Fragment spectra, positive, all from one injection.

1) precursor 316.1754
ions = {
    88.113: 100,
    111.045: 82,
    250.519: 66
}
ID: Fragments: 111.045 C6H7O2+, 88.113 C5H14N+. Best ion formula, uncertain: C15H26NO6+. Estimated probability 0.56. The spectrum may be mixed. RT 36 s. CE 30.

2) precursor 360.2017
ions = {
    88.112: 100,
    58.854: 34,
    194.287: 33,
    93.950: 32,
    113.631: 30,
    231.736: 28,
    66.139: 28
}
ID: Best ion formula, uncertain: C17H30NO7+. This scan alone may not settle the call. Some main peaks are unassigned, so the spectrum may be mixed. The spectrum may be mixed. RT 36 s. CE 30.

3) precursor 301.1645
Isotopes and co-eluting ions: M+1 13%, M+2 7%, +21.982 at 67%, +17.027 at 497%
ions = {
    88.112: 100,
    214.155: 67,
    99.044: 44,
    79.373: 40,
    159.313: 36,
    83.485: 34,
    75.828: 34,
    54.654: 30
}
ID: Best ion formula, uncertain: C15H25O6+. Another ion of the same compound would help confirm this. Some main peaks are unassigned, so the spectrum may be mixed. RT 36 s. CE 30.

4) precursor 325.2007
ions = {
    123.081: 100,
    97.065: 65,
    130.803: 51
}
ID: The ion is C18H29O5+. This scan alone may not settle the call. Estimated probability 0.96. The spectrum may be mixed. RT 36 s. CE 30.

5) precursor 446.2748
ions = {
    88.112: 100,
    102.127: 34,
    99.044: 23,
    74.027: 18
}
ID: Best ion formula, uncertain: C22H40NO8+. This scan alone may not settle the call. Estimated probability 0.86. The spectrum may be mixed. RT 36 s. CE 30.

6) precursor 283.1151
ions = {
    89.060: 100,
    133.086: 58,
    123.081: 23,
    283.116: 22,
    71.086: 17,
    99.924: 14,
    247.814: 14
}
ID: Best ion formula, uncertain: C12H20NaO6+. Another ion of the same compound would help confirm this. Estimated probability 0.85. The spectrum may be mixed. RT 37 s. CE 30.

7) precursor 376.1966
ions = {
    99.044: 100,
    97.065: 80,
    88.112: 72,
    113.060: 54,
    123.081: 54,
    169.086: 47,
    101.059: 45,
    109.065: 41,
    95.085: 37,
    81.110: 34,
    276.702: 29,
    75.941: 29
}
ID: Best ion formula, uncertain: C17H30NO8+. Estimated probability 0.85. The spectrum may be mixed. RT 37 s. CE 30.

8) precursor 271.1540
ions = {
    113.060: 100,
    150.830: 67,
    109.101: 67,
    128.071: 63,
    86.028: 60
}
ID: Mass differences fit C6H10O5 to 109.101. The ion is C14H23O5+. Another ion of the same compound would help confirm this. Some main peaks are unassigned, so the spectrum may be mixed. The spectrum may be mixed. RT 37 s. CE 30.

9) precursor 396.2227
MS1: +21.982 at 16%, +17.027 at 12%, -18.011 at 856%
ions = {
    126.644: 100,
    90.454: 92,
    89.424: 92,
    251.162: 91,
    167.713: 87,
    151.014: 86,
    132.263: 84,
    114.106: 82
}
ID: Best ion formula, uncertain: C17H34NO9+. Another ion of the same compound would help confirm this. Some main peaks are unassigned, so the spectrum may be mixed. RT 37 s. CE 30.

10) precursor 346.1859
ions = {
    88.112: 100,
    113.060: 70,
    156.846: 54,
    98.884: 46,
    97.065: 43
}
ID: Best ion formula, uncertain: C16H28NO7+. This scan alone may not settle the call. Estimated probability 0.86. The spectrum may be mixed. RT 37 s. CE 30.

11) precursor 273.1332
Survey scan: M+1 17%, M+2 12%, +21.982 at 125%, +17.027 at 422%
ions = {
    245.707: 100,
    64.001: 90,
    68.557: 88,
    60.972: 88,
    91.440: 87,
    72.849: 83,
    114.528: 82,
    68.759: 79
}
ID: Best ion formula, uncertain: C13H21O6+. Another ion of the same compound would help confirm this. Some main peaks are unassigned, so the spectrum may be mixed. RT 37 s. CE 30.

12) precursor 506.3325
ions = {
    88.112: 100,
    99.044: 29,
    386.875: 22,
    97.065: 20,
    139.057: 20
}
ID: Small ions: 99.044 C5H7O2+, 97.065 C6H9O+, 88.112 C5H14N+. Candidate ion formulas, none certain: C25H48NO9+ (score 0.73, explains 68%). The spectrum may be mixed. RT 37 s. CE 30.

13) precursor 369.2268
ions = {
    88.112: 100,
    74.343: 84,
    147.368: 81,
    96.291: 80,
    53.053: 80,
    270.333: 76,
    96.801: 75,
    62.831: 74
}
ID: Best ion formula, uncertain: C20H33O6+. Another ion of the same compound would help confirm this. Some main peaks are unassigned, so the spectrum may be mixed. The spectrum may be mixed. RT 37 s. CE 30.

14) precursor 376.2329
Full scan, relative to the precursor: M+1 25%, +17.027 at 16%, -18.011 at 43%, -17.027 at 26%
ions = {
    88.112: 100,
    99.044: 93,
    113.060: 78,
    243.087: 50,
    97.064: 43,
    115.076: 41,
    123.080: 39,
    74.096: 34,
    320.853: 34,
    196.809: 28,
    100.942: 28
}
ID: Best ion formula, uncertain: C18H34NO7+. Estimated probability 0.67. RT 37 s. CE 30.

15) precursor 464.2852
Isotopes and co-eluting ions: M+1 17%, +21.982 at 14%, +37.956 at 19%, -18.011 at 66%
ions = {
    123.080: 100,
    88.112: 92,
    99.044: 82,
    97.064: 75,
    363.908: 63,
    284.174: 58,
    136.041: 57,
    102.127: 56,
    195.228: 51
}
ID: Best ion formula, uncertain: C22H42NO9+. This scan alone may not settle the call. Estimated probability 0.74. RT 38 s. CE 30.

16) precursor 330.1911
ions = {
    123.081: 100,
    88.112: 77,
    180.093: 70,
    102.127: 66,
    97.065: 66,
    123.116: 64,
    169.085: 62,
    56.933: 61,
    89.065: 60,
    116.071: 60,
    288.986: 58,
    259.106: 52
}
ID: Main product ions: 123.081 C8H11O+, 88.112 C5H14N+. Best ion formula, uncertain: C16H28NO6+. Estimated probability 0.68. The spectrum may be mixed. RT 38 s. CE 30.
Ranked candidates for C16H24O6 [M+NH4]+: Mer-f3, COC1C(=O)CCC2(CO2)C1(O)C1(C)OC1CC=C(C)CO 0.17; none of these 0.83

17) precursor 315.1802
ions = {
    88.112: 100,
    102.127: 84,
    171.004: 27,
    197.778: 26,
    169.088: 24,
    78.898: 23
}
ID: Best ion formula, uncertain: C16H27O6+. Another ion of the same compound would help confirm this. Some main peaks are unassigned, so the spectrum may be mixed. The spectrum may be mixed. RT 38 s. CE 30.

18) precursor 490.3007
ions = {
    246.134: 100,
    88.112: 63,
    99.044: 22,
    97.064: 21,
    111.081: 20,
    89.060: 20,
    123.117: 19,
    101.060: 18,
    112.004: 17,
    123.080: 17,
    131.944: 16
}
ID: Small ions: 111.081 C7H11O+, 99.044 C5H7O2+, 97.064 C6H9O+, 89.060 C4H9O2+, 88.112 C5H14N+. Commonly read as 89.060 (polyethylene glycol unit), though other structures fit. Candidate ion formulas, none certain: C24H44NO9+ (score 0.90, explains 86%). The spectrum may be mixed. RT 38 s. CE 30.

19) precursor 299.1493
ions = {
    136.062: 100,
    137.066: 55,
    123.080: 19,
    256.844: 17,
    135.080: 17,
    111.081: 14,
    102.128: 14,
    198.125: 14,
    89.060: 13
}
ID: Best ion formula, uncertain: C15H23O6+. Another ion of the same compound would help confirm this. Some main peaks are unassigned, so the spectrum may be mixed. The spectrum may be mixed. RT 38 s. CE 30.

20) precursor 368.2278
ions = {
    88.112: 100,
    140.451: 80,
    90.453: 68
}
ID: The ion is C16H34NO8+. Another ion of the same compound would help confirm this. Some main peaks are unassigned, so the spectrum may be mixed. The spectrum may be mixed. RT 38 s. CE 30.

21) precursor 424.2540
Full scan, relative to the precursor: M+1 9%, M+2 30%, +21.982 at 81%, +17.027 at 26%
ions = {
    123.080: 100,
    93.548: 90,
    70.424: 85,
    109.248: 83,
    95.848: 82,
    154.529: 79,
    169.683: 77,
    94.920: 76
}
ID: Best ion formula, uncertain: C19H38NO9+. Another ion of the same compound would help confirm this. Some main peaks are unassigned, so the spectrum may be mixed. RT 38 s. CE 30.

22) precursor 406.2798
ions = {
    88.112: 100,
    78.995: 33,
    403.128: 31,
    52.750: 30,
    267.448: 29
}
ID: Best ion formula, uncertain: C20H40NO7+. This scan alone may not settle the call. Some main peaks are unassigned, so the spectrum may be mixed. The spectrum may be mixed. RT 38 s. CE 30.

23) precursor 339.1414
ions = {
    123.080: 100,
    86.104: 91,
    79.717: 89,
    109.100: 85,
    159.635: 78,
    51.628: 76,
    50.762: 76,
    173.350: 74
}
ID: The ion is C15H24NaO7+. Another ion of the same compound would help confirm this. Some main peaks are unassigned, so the spectrum may be mixed. The spectrum may be mixed. RT 38 s. CE 30.

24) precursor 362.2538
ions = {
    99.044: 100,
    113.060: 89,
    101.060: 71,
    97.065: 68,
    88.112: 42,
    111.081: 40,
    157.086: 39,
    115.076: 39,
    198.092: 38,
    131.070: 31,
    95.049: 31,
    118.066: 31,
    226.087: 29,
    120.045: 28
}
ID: Best ion formula, uncertain: C18H36NO6+. This scan alone may not settle the call. Estimated probability 0.79. The spectrum may be mixed. RT 38 s. CE 30.

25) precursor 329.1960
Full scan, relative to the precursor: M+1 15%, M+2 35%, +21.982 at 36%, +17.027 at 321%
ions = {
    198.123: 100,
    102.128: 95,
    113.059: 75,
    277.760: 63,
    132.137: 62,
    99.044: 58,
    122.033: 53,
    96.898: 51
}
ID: Best ion formula, uncertain: C17H29O6+. Another ion of the same compound would help confirm this. Some main peaks are unassigned, so the spectrum may be mixed. RT 38 s. CE 30.

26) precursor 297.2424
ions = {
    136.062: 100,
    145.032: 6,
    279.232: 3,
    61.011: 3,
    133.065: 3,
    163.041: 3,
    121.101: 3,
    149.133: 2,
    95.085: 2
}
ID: Best ion formula, uncertain: C18H33O3+. This scan alone may not settle the call. Some main peaks are unassigned, so the spectrum may be mixed. The spectrum may be mixed. RT 38 s. CE 30.

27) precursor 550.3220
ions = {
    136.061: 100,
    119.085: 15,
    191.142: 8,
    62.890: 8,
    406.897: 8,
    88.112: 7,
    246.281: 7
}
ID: Small ions: 136.061 C5H6N5+, 119.085 C9H11+, 88.112 C5H14N+. Commonly read as 136.061 (protonated adenine), though other structures fit. The spectrum may be mixed. RT 38 s. CE 30.

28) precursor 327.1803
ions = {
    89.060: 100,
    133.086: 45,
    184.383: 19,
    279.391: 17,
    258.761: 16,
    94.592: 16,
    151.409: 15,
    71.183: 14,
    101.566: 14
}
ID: Best ion formula, uncertain: C17H27O6+. Estimated probability 0.85. The spectrum may be mixed. RT 38 s. CE 30.
Ranked candidates for C17H26O6 [M+H]+: CC1COCCOCCOCCOCCOc2ccccc2O1 0.09; methyl 4-[1-[2-(2-propoxyethoxy)ethoxy]ethoxy]benzoate, CCCOCCOCCOC(C)Oc1ccc(C(=O)OC)cc1 0.04; none of these 0.87

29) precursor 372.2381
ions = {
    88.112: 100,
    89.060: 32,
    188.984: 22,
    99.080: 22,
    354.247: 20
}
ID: Best ion formula, uncertain: C19H34NO6+. Another ion of the same compound would help confirm this. Estimated probability 0.70. The spectrum may be mixed. RT 38 s. CE 30.

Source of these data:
Source: Caenorhabditis elegans
Mass spectrometer: Thermo Orbitrap ID-X Tribrid
Material: whole worms (day 1 adults)
Medium: NGM plates with OP50, 51 mM NaCl
Genotype: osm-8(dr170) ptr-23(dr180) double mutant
Time: day 1 adult
Method: positive mode lipidomics, C18
Run details: sample source: C.Elegans tissue
Data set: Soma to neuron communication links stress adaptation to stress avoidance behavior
